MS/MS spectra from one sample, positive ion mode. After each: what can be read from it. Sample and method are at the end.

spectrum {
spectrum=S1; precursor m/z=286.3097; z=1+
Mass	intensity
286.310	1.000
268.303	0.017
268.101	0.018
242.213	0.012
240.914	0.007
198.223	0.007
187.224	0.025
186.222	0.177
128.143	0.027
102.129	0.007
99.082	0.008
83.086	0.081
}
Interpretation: Tentative composition C18H40NO+. This scan alone may not settle the call. Eluted at 4.6 min.
Peak formulas, by exact mass: m/z 286.310 precursor; m/z 268.303 C18H38N+ loss of H2O; m/z 198.223 C13H28N+ loss of C5H12O; m/z 186.222 C12H28N+; m/z 128.143 C8H18N+; m/z 102.129 C6H16N+; m/z 99.082 C6H11O+; m/z 83.086 C6H11+

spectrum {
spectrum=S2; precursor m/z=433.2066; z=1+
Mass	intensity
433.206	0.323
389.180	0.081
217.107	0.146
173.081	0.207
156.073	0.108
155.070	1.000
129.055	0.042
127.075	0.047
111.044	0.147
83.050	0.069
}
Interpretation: Tentatively 1,4,7,14,17,20-hexaoxacyclohexacosane-8,13,21,26-tetrone, O=C1CCCCC(=O)OCCOCCOC(=O)CCCCC(=O)OCCOCCO1 (C20H32O10, [M+H]+). Eluted at 4.6 min.
Peak formulas, by exact mass: m/z 433.206 precursor; m/z 389.180 C18H29O9+ loss of C2H4O; m/z 217.107 C10H17O5+; m/z 173.081 C8H13O4+; m/z 155.070 C8H11O3+; m/z 129.055 C6H9O3+; m/z 127.075 C7H11O2+; m/z 111.044 C6H7O2+; m/z 83.050 C5H7O+
Ranked candidates for C20H32O10 [M+H]+: 1,4,7,14,17,20-hexaoxacyclohexacosane-8,13,21,26-tetrone, O=C1CCCCC(=O)OCCOCCOC(=O)CCCCC(=O)OCCOCCO1 0.67; other 0.33

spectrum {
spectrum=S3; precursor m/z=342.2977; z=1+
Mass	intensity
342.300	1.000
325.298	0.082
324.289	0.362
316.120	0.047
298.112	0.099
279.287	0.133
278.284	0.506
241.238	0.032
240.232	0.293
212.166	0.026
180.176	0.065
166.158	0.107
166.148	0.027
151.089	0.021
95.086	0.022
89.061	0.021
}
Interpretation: Tentative composition C20H40NO3+. This scan alone may not settle the call. Eluted at 4.6 min.
Peak formulas, by exact mass: m/z 342.300 precursor; m/z 324.289 C20H38NO2+ loss of H2O; m/z 278.284 C19H36N+ loss of CH2O2 + H2O; m/z 240.232 C15H30NO+; m/z 212.166 C12H22NO2+; m/z 180.176 C12H22N+; m/z 166.158 C11H20N+; m/z 95.086 C7H11+

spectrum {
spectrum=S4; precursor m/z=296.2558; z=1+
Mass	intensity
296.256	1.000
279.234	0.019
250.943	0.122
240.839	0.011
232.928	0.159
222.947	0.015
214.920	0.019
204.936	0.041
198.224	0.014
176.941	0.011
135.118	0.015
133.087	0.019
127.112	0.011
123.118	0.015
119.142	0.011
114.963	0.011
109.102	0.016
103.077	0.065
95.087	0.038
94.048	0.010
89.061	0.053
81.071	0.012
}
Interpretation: Fragments with one fitting formula: 95.087 C7H11+, 89.061 C4H9O2+, 81.071 C6H9+. Possible markers: 89.061 (polyethylene glycol unit). Eluted at 4.7 min.

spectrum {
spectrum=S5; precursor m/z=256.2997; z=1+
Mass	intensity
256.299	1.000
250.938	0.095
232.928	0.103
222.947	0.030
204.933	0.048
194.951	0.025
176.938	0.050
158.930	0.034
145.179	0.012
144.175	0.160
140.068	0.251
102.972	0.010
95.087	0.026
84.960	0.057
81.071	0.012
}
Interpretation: Fragments with one fitting formula: 144.175 C9H22N+. Eluted at 4.7 min.

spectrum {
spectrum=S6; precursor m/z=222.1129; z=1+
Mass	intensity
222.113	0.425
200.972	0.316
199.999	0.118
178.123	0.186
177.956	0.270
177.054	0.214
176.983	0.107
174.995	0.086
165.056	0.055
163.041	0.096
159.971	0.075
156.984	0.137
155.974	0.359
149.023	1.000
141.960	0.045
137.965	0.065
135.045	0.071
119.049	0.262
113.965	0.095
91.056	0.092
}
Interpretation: Ion formula C12H16NO3+; adduct and structure open. This scan alone may not settle the call. Eluted at 4.7 min.
Peak formulas, by exact mass: m/z 222.113 precursor; m/z 178.123 C11H16NO+ loss of CO2; m/z 177.054 C10H9O3+ loss of C2H7N; m/z 165.056 C9H9O3+ loss of C3H7N; m/z 163.041 C9H7O3+ loss of C3H9N; m/z 149.023 C8H5O3+ loss of C4H11N; m/z 135.045 C8H7O2+ loss of C4H9NO; m/z 119.049 C8H7O+; m/z 91.056 C7H7+
Ranked candidates for C12H16NO3 [M]+: C[N+](C)(C)CC(=O)c1ccc(C(=O)O)cc1 (in silico) 0.09; [2-(1,3-benzodioxol-5-yl)-2-oxoethyl]-trimethylazanium, C[N+](C)(C)CC(=O)c1ccc2c(c1)OCO2 0.03; other 0.88

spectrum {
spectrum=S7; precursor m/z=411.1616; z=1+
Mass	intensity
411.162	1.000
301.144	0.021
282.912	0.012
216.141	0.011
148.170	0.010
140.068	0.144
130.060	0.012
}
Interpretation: Ion formula C18H28NaO9+; adduct and structure open. Another ion of the same compound would help confirm this. Eluted at 4.7 min.

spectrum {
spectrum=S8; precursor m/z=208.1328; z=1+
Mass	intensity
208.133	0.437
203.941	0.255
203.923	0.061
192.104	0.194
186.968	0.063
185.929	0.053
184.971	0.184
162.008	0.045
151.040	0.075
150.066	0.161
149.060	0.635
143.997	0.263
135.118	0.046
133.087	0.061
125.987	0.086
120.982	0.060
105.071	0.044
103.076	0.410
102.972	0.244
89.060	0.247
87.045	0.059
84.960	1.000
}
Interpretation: Tentative composition C12H18NO2+. Eluted at 4.8 min.

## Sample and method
Acquired on: Q Exactive
Study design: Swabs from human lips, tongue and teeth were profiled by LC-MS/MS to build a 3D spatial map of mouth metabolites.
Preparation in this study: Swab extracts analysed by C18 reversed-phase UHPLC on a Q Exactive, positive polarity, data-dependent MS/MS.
Method: C18 RP-UHPLC, Q Exactive, positive mode
Run type: standard
Project: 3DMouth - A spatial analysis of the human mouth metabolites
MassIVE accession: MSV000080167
